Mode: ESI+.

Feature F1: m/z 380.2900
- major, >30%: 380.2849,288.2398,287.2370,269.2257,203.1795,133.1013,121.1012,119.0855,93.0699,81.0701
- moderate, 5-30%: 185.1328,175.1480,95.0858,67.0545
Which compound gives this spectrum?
Small ions: 133.1013 C10H13+, 121.1012 C9H13+, 119.0855 C9H11+, 95.0858 C7H11+, 93.0699 C7H9+, 81.0701 C6H9+, 67.0545 C5H7+. RT 444 s.

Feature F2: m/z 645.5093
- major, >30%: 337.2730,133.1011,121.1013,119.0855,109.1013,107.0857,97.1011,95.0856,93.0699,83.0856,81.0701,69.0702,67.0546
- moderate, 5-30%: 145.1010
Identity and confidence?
Tentative composition C40H69O6+. (p = 0.69). RT 446 s.
Fragment ions: m/z 337.2730 C21H37O3+; m/z 145.1010 C11H13+; m/z 133.1011 C10H13+; m/z 121.1013 C9H13+; m/z 119.0855 C9H11+; m/z 109.1013 C8H13+; m/z 107.0857 C8H11+; m/z 97.1011 C7H13+; m/z 95.0856 C7H11+; m/z 93.0699 C7H9+; m/z 83.0856 C6H11+; m/z 81.0701 C6H9+; m/z 69.0702 C5H9+; m/z 67.0546 C5H7+

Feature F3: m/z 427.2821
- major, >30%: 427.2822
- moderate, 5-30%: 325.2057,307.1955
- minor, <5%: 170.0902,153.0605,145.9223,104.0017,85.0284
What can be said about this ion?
Tentative composition C25H40NaO4+. A better scan would help confirm this. RT 448 s.

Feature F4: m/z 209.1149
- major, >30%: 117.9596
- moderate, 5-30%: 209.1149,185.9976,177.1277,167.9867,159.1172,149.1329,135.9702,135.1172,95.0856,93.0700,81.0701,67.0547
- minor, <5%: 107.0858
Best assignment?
Ion formula C10H18NaO3+; adduct and structure open. This ion alone may not settle the call. Some main peaks are unassigned, so the spectrum may be mixed. RT 452 s.

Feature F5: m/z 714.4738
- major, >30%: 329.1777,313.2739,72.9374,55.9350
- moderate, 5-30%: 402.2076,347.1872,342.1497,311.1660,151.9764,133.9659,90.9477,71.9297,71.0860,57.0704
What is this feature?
Small ions: 71.0860 C5H11+, 57.0704 C4H9+. RT 459 s.

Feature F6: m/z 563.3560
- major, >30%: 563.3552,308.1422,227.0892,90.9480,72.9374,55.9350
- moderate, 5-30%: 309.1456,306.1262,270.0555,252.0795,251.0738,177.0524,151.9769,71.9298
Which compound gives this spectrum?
Not annotated. RT 461 s.

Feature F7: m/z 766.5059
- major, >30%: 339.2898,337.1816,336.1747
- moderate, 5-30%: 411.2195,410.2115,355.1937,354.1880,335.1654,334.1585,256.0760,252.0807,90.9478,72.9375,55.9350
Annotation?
No confident match or formula. RT 469 s.

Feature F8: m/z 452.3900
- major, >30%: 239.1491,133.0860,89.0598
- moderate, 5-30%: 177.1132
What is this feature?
Small ions: 133.0860 C6H13O3+, 89.0598 C4H9O2+. Possible markers: 133.0860 (polyethylene glycol unit), 89.0598 (polyethylene glycol unit). RT 469 s.

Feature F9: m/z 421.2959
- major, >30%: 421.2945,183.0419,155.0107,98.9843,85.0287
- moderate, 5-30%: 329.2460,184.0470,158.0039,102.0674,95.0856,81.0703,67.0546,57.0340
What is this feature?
Small ions: 95.0856 C7H11+, 85.0287 C4H5O2+, 81.0703 C6H9+, 67.0546 C5H7+, 57.0340 C3H5O+. RT 473 s.

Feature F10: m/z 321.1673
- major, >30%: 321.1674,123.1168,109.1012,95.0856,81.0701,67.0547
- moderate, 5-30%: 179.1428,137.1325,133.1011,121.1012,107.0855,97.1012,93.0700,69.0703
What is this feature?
Tentative composition C16H26NaO5+. The call may need more than this one scan. (p = 0.51). RT 474 s.
Fragment ions: m/z 321.1674 C16H26NaO5+ precursor; m/z 179.1428 C12H19O+; m/z 137.1325 C10H17+; m/z 133.1011 C10H13+; m/z 123.1168 C9H15+; m/z 121.1012 C9H13+; m/z 109.1012 C8H13+; m/z 107.0855 C8H11+; m/z 97.1012 C7H13+; m/z 95.0856 C7H11+; m/z 93.0700 C7H9+; m/z 81.0701 C6H9+; m/z 69.0703 C5H9+; m/z 67.0547 C5H7+

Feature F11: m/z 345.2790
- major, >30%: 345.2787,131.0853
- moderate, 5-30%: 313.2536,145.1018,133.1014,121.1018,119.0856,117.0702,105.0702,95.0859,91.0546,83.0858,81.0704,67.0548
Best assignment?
A weak lead: FA 22:4;O methyl ester, C23H38O3, [M+H-H2O]+. (p = 0.57). RT 476 s.
Fragment ions: m/z 345.2787 C23H37O2+ precursor; m/z 313.2536 C22H33O+; m/z 145.1018 C11H13+; m/z 133.1014 C10H13+; m/z 131.0853 C10H11+; m/z 121.1018 C9H13+; m/z 119.0856 C9H11+; m/z 117.0702 C9H9+; m/z 105.0702 C8H9+; m/z 95.0859 C7H11+; m/z 91.0546 C7H7+; m/z 83.0858 C6H11+; m/z 81.0704 C6H9+; m/z 67.0548 C5H7+

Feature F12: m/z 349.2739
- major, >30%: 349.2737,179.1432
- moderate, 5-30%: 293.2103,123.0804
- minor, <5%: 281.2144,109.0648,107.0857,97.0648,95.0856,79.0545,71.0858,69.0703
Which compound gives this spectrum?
Tentatively 12,15-Epoxy-13,14-dimethyleicosa-10,12,14-trienoic acid, CCCCCc1oc(C=CCCCCCCCCC(=O)O)c(C)c1C or a related isomer (C22H36O3, [M+H]+). (p = 0.50). RT 478 s.
Fragment ions: m/z 349.2737 C22H37O3+ precursor; m/z 179.1432 C12H19O+; m/z 123.0804 C8H11O+; m/z 109.0648 C7H9O+; m/z 107.0857 C8H11+; m/z 97.0648 C6H9O+; m/z 95.0856 C7H11+; m/z 79.0545 C6H7+; m/z 71.0858 C5H11+; m/z 69.0703 C5H9+
Chance of each structure for C22H36O3 [M+H]+: 12,15-Epoxy-13,14-dimethyleicosa-10,12,14-trienoic acid, CCCCCc1oc(C=CCCCCCCCCC(=O)O)c(C)c1C 0.32; none of these 0.68

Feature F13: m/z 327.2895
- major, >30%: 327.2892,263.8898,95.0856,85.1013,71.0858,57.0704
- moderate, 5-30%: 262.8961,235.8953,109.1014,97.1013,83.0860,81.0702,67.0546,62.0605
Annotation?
A weak lead: MG 17:0, C20H40O4, [M+H-H2O]+. (p = 0.65). RT 480 s.
Fragment ions: m/z 327.2892 C20H39O3+ precursor; m/z 109.1014 C8H13+; m/z 97.1013 C7H13+; m/z 95.0856 C7H11+; m/z 85.1013 C6H13+; m/z 83.0860 C6H11+; m/z 81.0702 C6H9+; m/z 71.0858 C5H11+; m/z 67.0546 C5H7+; m/z 57.0704 C4H9+

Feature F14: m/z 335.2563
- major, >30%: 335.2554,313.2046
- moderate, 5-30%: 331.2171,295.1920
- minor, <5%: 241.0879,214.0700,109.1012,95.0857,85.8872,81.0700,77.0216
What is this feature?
Ion formula C19H36NaO3+; adduct and structure open. This ion alone may not settle the call. RT 496 s.

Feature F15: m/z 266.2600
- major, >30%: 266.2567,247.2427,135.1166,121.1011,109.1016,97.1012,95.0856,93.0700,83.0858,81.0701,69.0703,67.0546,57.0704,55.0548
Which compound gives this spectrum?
Small ions: 135.1166 C10H15+, 121.1011 C9H13+, 109.1016 C8H13+, 97.1012 C7H13+, 95.0856 C7H11+, 93.0700 C7H9+, 83.0858 C6H11+, 81.0701 C6H9+, 69.0703 C5H9+, 67.0546 C5H7+, 57.0704 C4H9+, 55.0548 C4H7+. Ranked ion formulas (unconfirmed): C16H32N3+ 0.11. RT 500 s.

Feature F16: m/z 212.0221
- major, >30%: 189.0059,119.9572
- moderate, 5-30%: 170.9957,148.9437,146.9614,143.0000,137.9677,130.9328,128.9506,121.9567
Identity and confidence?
Likely inorganic or metal-containing ion. (p = 0.80). RT 500 s.

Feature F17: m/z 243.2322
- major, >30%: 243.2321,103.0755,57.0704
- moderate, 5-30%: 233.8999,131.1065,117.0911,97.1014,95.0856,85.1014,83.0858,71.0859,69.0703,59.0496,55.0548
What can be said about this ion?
Likely formula C15H30O2 ([M+H]+, ion C15H31O2+). Class: Fatty Acyls. (p = 0.98). RT 519 s.
Fragment ions: m/z 243.2321 C15H31O2+ precursor; m/z 131.1065 C7H15O2+; m/z 117.0911 C6H13O2+; m/z 103.0755 C5H11O2+; m/z 97.1014 C7H13+; m/z 95.0856 C7H11+; m/z 85.1014 C6H13+; m/z 83.0858 C6H11+; m/z 71.0859 C5H11+; m/z 69.0703 C5H9+; m/z 59.0496 C3H7O+; m/z 57.0704 C4H9+; m/z 55.0548 C4H7+
Chance of each structure for C15H30O2 [M+H]+: Pentadecanoic acid, CCCCCCCCCCCCCCC(=O)O 0.12; Methyl tetradecanoate, CCCCCCCCCCCCCC(=O)OC 0.04; none of these 0.84

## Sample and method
Sample origin: Mus musculus
MS platform: Q Exactive
Study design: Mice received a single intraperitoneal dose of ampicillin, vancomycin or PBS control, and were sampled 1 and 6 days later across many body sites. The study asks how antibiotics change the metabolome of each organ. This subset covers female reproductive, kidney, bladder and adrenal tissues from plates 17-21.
Sex: female
Extract: methanol-water (1:1)
Method: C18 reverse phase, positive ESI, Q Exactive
Material: uterus
Title: ABX 3D Mouse Plates 17-21
